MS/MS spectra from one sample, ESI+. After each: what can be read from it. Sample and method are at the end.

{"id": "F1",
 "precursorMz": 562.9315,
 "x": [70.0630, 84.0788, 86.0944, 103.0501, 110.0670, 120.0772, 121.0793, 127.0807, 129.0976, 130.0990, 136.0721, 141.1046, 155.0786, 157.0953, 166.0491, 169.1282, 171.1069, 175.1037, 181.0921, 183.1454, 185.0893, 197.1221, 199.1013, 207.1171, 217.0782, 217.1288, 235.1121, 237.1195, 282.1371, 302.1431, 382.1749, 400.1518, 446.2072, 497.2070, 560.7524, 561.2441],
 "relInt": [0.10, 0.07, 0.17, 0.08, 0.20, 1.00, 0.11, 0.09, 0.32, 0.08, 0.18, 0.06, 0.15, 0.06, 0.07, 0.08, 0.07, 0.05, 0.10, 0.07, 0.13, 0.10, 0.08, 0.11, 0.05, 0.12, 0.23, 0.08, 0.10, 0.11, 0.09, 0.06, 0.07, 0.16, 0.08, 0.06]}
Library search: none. Formula: undetermined. Fragments with one fitting formula: 86.0944 C5H12N+, 84.0788 C5H10N+, 70.0630 C4H8N+. Eluted at 220 s.

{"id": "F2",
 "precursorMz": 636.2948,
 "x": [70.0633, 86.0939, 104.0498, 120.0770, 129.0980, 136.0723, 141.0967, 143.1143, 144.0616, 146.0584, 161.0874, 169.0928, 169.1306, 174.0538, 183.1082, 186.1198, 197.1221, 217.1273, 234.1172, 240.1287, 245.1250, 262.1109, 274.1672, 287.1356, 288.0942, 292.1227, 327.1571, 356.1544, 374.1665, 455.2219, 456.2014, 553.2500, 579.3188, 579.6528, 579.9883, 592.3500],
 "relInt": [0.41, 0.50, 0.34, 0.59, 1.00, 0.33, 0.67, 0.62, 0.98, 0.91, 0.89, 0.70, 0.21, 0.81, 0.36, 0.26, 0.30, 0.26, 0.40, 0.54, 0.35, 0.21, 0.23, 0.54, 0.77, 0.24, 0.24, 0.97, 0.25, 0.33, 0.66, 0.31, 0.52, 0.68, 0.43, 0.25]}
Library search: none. Formula: undetermined. Fragments with one fitting formula: 86.0939 C5H12N+, 70.0633 C4H8N+. Eluted at 226 s.

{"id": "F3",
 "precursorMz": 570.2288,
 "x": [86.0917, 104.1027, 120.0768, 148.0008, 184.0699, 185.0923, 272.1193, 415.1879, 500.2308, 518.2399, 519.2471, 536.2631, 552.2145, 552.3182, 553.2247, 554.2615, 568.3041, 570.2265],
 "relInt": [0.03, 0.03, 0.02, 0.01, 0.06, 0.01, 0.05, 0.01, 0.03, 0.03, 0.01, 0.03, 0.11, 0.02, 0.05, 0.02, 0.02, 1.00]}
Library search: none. Tentative formulas, best first: C28H37NNaO10+, score 0.76. Top candidate: [M+Na]+ of C28H37NO10. Under C28H37NNaO10+: assigned ions: 552.2145 C28H35NNaO9+, 518.2399 C27H36NO9+, 185.0923 C11H14NaO+, 120.0768 C6H11NNa+. Neutral losses: H2O to 552.2145. Eluted at 247 s.

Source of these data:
Species: Mus musculus
Acquired on: impact
Preparation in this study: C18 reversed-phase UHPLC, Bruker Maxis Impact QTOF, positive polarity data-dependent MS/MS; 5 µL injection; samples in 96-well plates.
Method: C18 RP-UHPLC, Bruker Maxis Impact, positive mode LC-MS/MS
Tags: GNPS, Metabolomics, mus musculus
